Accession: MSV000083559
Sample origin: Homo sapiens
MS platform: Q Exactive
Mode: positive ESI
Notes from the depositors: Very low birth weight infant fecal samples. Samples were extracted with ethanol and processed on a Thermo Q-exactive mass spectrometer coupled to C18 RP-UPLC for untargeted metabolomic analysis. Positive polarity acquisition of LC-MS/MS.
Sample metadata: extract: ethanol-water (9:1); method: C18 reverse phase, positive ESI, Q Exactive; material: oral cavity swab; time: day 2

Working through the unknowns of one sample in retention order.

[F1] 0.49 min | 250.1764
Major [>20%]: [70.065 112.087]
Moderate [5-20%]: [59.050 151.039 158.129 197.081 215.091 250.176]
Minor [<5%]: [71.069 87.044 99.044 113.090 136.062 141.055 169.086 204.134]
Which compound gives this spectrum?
Fragments with one fitting formula: 70.065 C4H8N+, 59.050 C3H7O+. Commonly read as 70.065 (proline immonium), though other structures fit. Tentative formulas, best first: C10H24N3O4+ (score 0.12, explains 63%).

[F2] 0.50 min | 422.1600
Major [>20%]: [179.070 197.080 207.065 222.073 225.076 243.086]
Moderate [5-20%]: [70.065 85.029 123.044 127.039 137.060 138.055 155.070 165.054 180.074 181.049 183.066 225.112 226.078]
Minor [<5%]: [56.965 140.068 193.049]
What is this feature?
Fragments with one fitting formula: 85.029 C4H5O2+, 70.065 C4H8N+.

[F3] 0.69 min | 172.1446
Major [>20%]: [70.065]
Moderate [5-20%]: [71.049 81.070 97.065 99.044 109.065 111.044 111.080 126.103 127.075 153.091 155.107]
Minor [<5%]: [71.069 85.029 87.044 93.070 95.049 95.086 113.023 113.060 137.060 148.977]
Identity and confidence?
Fragments with one fitting formula: 81.070 C6H9+, 70.065 C4H8N+. Commonly read as 70.065 (proline immonium), though other structures fit.
